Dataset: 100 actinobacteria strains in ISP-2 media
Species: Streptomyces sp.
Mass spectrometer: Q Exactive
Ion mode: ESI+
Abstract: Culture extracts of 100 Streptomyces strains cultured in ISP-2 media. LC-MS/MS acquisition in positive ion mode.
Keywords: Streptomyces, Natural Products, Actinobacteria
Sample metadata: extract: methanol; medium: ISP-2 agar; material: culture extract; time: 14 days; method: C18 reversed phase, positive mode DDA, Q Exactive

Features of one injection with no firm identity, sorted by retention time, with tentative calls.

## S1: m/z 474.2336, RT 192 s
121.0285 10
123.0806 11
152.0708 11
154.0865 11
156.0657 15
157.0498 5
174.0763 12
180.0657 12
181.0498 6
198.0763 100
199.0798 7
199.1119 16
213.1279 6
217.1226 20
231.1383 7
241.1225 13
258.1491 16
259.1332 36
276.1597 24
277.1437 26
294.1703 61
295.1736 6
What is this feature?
Tentative composition C22H36NO10+.
Annotated peaks: 294.1703 = C16H24NO4+; 277.1437 = C16H21O4+; 276.1597 = C16H22NO3+; 259.1332 = C16H19O3+; 258.1491 = C16H20NO2+; 241.1225 = C16H17O2+; 231.1383 = C15H19O2+; 217.1226 = C14H17O2+; 213.1279 = C15H17O+; 199.1119 = C14H15O+; 198.0763 = C9H12NO4+; 181.0498 = C9H9O4+; 180.0657 = C9H10NO3+; 174.0763 = C7H12NO4+; 157.0498 = C7H9O4+; 156.0657 = C7H10NO3+; 154.0865 = C8H12NO2+; 152.0708 = C8H10NO2+; 123.0806 = C8H11O+; 121.0285 = C7H5O2+

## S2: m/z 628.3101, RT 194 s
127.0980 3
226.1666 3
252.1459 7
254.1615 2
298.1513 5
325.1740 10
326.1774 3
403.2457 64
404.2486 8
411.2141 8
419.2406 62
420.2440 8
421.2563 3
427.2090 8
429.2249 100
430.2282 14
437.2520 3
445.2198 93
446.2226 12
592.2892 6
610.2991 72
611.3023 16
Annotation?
Precursor loses H2O to 610.2991.

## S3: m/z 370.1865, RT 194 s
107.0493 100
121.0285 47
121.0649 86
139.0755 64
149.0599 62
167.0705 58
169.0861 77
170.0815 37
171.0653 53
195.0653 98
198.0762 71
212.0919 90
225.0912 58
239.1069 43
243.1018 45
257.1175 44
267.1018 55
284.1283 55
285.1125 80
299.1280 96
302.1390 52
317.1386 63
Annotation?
C18H28NO7+; most likely C18H27NO7 as [M+H]+. No structure assigned.
Annotated peaks: 317.1386 = C18H21O5+ loss of 2 H2O + NH3; 302.1390 = C17H20NO4+ loss of CH8O3; 299.1280 = C18H19O4+ loss of H9NO3; 285.1125 = C17H17O4+ loss of CH11NO3; 284.1283 = C17H18NO3+ loss of CH10O4; 267.1018 = C17H15O3+; 257.1175 = C16H17O3+; 243.1018 = C15H15O3+; 239.1069 = C16H15O2+; 225.0912 = C15H13O2+; 212.0919 = C10H14NO4+; 198.0762 = C9H12NO4+; 195.0653 = C10H11O4+; 171.0653 = C8H11O4+; 170.0815 = C8H12NO3+; 169.0861 = C9H13O3+; 167.0705 = C9H11O3+; 149.0599 = C9H9O2+; 139.0755 = C8H11O2+; 121.0649 = C8H9O+; 121.0285 = C7H5O2+; 107.0493 = C7H7O+

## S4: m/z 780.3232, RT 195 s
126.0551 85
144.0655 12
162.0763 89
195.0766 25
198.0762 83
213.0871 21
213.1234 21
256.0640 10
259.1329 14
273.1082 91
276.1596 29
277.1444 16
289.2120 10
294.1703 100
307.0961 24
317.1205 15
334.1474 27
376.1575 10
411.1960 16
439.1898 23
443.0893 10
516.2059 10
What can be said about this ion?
Fragments with one fitting formula: 144.0655 C6H10NO3+.

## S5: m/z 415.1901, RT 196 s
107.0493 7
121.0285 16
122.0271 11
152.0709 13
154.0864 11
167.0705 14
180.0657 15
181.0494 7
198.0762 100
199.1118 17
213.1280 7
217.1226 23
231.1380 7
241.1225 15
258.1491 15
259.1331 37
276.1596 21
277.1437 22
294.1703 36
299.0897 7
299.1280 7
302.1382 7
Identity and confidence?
C19H31N2O6S+; most likely C19H30N2O6S as [M+H]+. No structure assigned.
Annotated peaks: 302.1382 = C17H20NO4+; 294.1703 = C16H24NO4+; 277.1437 = C16H21O4+; 276.1596 = C16H22NO3+; 259.1331 = C16H19O3+; 258.1491 = C16H20NO2+; 231.1380 = C15H19O2+; 217.1226 = C14H17O2+; 213.1280 = C15H17O+; 199.1118 = C14H15O+; 198.0762 = C9H12NO4+; 181.0494 = C9H9O4+; 180.0657 = C9H10NO3+; 167.0705 = C9H11O3+; 154.0864 = C8H12NO2+; 152.0709 = C8H10NO2+; 122.0271 = C3H8NO2S+; 121.0285 = C7H5O2+; 107.0493 = C7H7O+

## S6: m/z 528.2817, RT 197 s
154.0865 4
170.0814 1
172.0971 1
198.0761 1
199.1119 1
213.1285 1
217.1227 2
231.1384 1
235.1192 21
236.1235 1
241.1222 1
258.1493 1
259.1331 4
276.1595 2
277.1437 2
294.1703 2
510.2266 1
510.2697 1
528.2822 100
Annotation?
Tentative formulas, best first: C26H42NO10+ (93% of fragment height); C27H46NO5S2+ (97% of fragment height). Under C26H42NO10+: peaks explained: 294.1703 C16H24NO4+, 277.1437 C16H21O4+, 276.1595 C16H22NO3+, 259.1331 C16H19O3+, 258.1493 C16H20NO2+, 217.1227 C14H17O2+, 199.1119 C14H15O+, 198.0761 C9H12NO4+, 172.0971 C8H14NO3+, 154.0865 C8H12NO2+.

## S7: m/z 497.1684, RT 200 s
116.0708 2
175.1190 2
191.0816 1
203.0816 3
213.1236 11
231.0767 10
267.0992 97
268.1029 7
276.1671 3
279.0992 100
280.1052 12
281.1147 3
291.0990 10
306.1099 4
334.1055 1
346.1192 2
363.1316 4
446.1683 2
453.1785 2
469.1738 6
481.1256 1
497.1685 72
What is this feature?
Tentatively Guanitrypmycin B2-2, Nc1nc2[nH]c(C34CC5C(=O)NC(=Cc6ccc(O)cc6)C(=O)N5C3Nc3ccccc34)nc2c(=O)[nH]1 or a related isomer (C25H20N8O4, [M+H]+).
Candidates for C25H20N8O4 [M+H]+, with the chance of each: Guanitrypmycin B2-2, Nc1nc2[nH]c(C34CC5C(=O)NC(=Cc6ccc(O)cc6)C(=O)N5C3Nc3ccccc34)nc2c(=O)[nH]1 (0.11); Nc1nc2nc(-c3[nH]c4ccccc4c3CC3NC(=O)C(=Cc4ccc(O)cc4)NC3=O)[nH]c2c(=O)[nH]1 (0.04); not listed (0.85)
Annotated peaks: 497.1685 = C25H21N8O4+ (precursor); 469.1738 = C24H21N8O3+ loss of CO; 306.1099 = C15H12N7O+; 291.0990 = C15H11N6O+; 279.0992 = C14H11N6O+; 267.0992 = C13H11N6O+; 231.0767 = C12H11N2O3+

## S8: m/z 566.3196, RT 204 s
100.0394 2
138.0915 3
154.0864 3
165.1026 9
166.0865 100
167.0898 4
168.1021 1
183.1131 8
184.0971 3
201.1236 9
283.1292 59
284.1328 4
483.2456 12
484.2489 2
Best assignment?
Tentative composition C27H44N5O8+. Another ion of the same compound would help confirm this.
Annotated peaks: 483.2456 = C22H35N4O8+ loss of C5H9N; 283.1292 = C13H19N2O5+; 201.1236 = C9H17N2O3+; 183.1131 = C9H15N2O2+; 166.0865 = C9H12NO2+; 165.1026 = C9H13N2O+

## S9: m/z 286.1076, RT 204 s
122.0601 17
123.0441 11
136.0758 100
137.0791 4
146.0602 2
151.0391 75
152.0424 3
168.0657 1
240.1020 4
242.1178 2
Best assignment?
Tentatively 2-(4-hydroxyphenyl)-2-[(2-phenylacetyl)amino]acetic acid, O=C(Cc1ccccc1)NC(C(=O)O)c1ccc(O)cc1 (C16H15NO4, [M+H]+). Likely class: Carboxylic acids and derivatives.
Candidates for C16H15NO4 [M+H]+, with the chance of each: 2-(4-hydroxyphenyl)-2-[(2-phenylacetyl)amino]acetic acid, O=C(Cc1ccccc1)NC(C(=O)O)c1ccc(O)cc1 (0.55); not listed (0.45)
Annotated peaks: 151.0391 = C8H7O3+; 136.0758 = C8H10NO+; 123.0441 = C7H7O2+; 122.0601 = C7H8NO+

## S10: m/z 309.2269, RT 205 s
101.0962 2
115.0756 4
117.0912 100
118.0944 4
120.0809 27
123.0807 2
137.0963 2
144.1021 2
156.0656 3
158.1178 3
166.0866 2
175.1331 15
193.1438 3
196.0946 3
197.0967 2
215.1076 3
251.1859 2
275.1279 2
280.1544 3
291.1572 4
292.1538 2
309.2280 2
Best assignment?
Fragments with one fitting formula: 120.0809 C8H10N+, 117.0912 C6H13O2+. Tentative formulas, best first: C15H33O6+ (54% of fragment height).

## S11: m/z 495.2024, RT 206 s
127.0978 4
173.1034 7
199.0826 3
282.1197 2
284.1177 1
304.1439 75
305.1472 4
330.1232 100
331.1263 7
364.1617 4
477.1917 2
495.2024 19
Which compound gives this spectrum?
C21H31N6O6S+; most likely C21H30N6O6S as [M+H]+. No structure assigned. Likely class: Carboxylic acids and derivatives.
Annotated peaks: 495.2024 = C21H31N6O6S+ (precursor); 364.1617 = C16H22N5O5+; 173.1034 = C6H13N4O2+

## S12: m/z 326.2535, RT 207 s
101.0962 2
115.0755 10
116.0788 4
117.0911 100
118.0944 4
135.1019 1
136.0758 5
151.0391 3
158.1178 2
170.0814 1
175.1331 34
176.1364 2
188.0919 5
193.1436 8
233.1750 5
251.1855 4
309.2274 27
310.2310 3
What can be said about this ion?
Tentatively PPG (5), CC(O)COC(C)COC(C)COC(C)COC(C)CO or a related isomer (C15H32O6, [M+NH4]+). Likely class: Organooxygen compounds.
Candidates for C15H32O6 [M+NH4]+, with the chance of each: PPG (5), CC(O)COC(C)COC(C)COC(C)COC(C)CO (0.33); OCCCOCCCOCCCOCCCOCCCO (0.22); CC(O)COCC(C)OCC(C)OCC(C)OCC(C)O (in silico) (0.06); CC(O)COC(C)COCC(C)OCC(C)OCC(C)O (0.04); CC(O)COCC(C)OC(C)COCC(C)OC(C)CO (0.03); not listed (0.32)
Annotated peaks: 309.2274 = C15H33O6+ loss of NH3; 233.1750 = C12H25O4+ loss of C3H11NO2; 193.1436 = C9H21O4+; 175.1331 = C9H19O3+; 117.0911 = C6H13O2+; 115.0755 = C6H11O2+

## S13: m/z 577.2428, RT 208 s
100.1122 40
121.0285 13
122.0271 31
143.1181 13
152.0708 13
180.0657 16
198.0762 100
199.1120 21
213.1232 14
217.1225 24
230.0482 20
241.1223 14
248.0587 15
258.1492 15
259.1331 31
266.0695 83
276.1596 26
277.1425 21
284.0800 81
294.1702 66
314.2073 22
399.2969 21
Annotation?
Fragments with one fitting formula: 152.0708 C8H10NO2+, 143.1181 C7H15N2O+, 100.1122 C6H14N+.

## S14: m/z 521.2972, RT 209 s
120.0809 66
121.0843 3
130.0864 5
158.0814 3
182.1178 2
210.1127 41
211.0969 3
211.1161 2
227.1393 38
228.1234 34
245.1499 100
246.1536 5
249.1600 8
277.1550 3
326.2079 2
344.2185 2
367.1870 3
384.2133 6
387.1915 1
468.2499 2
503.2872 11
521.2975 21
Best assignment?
C26H41N4O7+; most likely C26H40N4O7 as [M+H]+. No structure assigned.
Annotated peaks: 521.2975 = C26H41N4O7+ (precursor); 503.2872 = C26H39N4O6+ loss of H2O; 384.2133 = C18H30N3O6+; 249.1600 = C14H21N2O2+; 245.1499 = C11H21N2O4+; 228.1234 = C11H18NO4+; 227.1393 = C11H19N2O3+; 210.1127 = C11H16NO3+; 130.0864 = C6H12NO2+; 120.0809 = C8H10N+

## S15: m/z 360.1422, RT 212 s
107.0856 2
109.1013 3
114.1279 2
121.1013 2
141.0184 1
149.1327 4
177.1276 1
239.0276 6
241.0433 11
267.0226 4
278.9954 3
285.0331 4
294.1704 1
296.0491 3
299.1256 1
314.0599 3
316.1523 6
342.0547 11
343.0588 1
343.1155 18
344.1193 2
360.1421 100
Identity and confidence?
Tentative composition C17H23NNaO6+.

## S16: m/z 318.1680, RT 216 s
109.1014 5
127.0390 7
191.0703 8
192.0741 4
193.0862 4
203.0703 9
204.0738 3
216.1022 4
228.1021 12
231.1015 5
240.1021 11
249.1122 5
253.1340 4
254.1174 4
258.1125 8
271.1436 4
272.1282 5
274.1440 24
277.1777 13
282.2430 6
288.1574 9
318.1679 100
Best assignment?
Precursor loses CH2O to 288.1574. Fragments with one fitting formula: 109.1014 C8H13+.

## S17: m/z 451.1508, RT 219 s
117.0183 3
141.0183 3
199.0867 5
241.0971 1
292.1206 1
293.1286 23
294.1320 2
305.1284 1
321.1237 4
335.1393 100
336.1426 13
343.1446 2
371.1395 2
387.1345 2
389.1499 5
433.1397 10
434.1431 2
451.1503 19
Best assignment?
Tentative composition C24H23N2O7+.
Annotated peaks: 451.1503 = C24H23N2O7+ (precursor); 433.1397 = C24H21N2O6+ loss of H2O; 389.1499 = C23H21N2O4+ loss of CH2O3; 335.1393 = C20H19N2O3+; 293.1286 = C18H17N2O2+; 199.0867 = C12H11N2O+

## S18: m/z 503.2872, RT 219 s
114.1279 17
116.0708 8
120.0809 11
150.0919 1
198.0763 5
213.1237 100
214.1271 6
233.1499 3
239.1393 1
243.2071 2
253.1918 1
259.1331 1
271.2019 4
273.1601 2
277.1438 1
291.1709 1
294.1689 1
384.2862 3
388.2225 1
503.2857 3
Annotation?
Tentatively Probestin, CC(C)CC(NC(=O)C(O)C(N)Cc1ccccc1)C(=O)N1CCCC1C(=O)N1CCCC1C(=O)O or a related isomer (C26H38N4O6, [M+H]+).
Candidates for C26H38N4O6 [M+H]+, with the chance of each: Probestin, CC(C)CC(NC(=O)C(O)C(N)Cc1ccccc1)C(=O)N1CCCC1C(=O)N1CCCC1C(=O)O (0.39); CCC(C)C(NC(=O)C(O)C(N)Cc1ccccc1)C(=O)N1CCCC1C(=O)N1CCCC1C(=O)O (in silico) (0.04); not listed (0.57)
Annotated peaks: 503.2857 = C26H39N4O6+ (precursor); 271.2019 = C14H27N2O3+; 213.1237 = C10H17N2O3+; 198.0763 = C9H12NO4+; 120.0809 = C8H10N+; 116.0708 = C5H10NO2+; 114.1279 = C7H16N+

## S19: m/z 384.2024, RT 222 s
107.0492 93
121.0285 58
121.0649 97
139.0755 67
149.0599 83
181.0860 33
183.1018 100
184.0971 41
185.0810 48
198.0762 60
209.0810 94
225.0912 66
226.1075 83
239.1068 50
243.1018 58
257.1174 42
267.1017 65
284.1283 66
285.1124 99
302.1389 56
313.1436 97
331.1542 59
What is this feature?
C19H30NO7+; most likely C19H29NO7 as [M+H]+. No structure assigned.
Annotated peaks: 331.1542 = C19H23O5+ loss of 2 H2O + NH3; 313.1436 = C19H21O4+ loss of H9NO3; 302.1389 = C17H20NO4+ loss of C2H10O3; 285.1124 = C17H17O4+ loss of C2H13NO3; 284.1283 = C17H18NO3+; 267.1017 = C17H15O3+; 257.1174 = C16H17O3+; 239.1068 = C16H15O2+; 226.1075 = C11H16NO4+; 209.0810 = C11H13O4+; 198.0762 = C9H12NO4+; 185.0810 = C9H13O4+; 184.0971 = C9H14NO3+; 183.1018 = C10H15O3+; 181.0860 = C10H13O3+; 149.0599 = C9H9O2+; 139.0755 = C8H11O2+; 121.0649 = C8H9O+; 121.0285 = C7H5O2+; 107.0492 = C7H7O+

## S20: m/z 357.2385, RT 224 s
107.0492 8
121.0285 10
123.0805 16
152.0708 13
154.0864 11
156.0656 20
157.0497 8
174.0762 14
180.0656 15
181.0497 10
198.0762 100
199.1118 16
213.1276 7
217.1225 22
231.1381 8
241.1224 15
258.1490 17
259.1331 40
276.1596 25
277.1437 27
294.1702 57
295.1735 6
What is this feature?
C18H33N2O5+; most likely C18H32N2O5 as [M+H]+. No structure assigned. A better scan would help confirm this.
Annotated peaks: 294.1702 = C16H24NO4+ loss of C2H9NO; 276.1596 = C16H22NO3+ loss of C2H11NO2; 258.1490 = C16H20NO2+ loss of C2H13NO3; 231.1381 = C15H19O2+; 213.1276 = C15H17O+; 198.0762 = C9H12NO4+; 181.0497 = C9H9O4+; 180.0656 = C9H10NO3+; 174.0762 = C7H12NO4+; 157.0497 = C7H9O4+; 156.0656 = C7H10NO3+; 154.0864 = C8H12NO2+; 152.0708 = C8H10NO2+; 123.0805 = C8H11O+; 121.0285 = C7H5O2+; 107.0492 = C7H7O+

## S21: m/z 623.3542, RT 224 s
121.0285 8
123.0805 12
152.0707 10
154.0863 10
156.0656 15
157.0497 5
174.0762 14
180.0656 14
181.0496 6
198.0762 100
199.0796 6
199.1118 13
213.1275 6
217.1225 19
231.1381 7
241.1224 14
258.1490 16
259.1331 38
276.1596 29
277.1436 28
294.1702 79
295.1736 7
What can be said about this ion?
Tentative composition C32H51N2O10+.
Annotated peaks: 294.1702 = C16H24NO4+; 277.1436 = C16H21O4+; 276.1596 = C16H22NO3+; 259.1331 = C16H19O3+; 258.1490 = C16H20NO2+; 241.1224 = C16H17O2+; 231.1381 = C15H19O2+; 217.1225 = C14H17O2+; 213.1275 = C15H17O+; 199.1118 = C14H15O+; 198.0762 = C9H12NO4+; 181.0496 = C9H9O4+; 180.0656 = C9H10NO3+; 174.0762 = C7H12NO4+; 157.0497 = C7H9O4+; 156.0656 = C7H10NO3+; 154.0863 = C8H12NO2+; 152.0707 = C8H10NO2+; 123.0805 = C8H11O+; 121.0285 = C7H5O2+

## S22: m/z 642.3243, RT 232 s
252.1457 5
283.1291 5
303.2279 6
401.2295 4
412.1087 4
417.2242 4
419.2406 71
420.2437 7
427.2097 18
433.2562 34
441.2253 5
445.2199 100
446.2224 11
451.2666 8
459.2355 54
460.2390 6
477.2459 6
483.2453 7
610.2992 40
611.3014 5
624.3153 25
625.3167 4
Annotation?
Precursor loses H2O to 624.3153, CH4O to 610.2992.
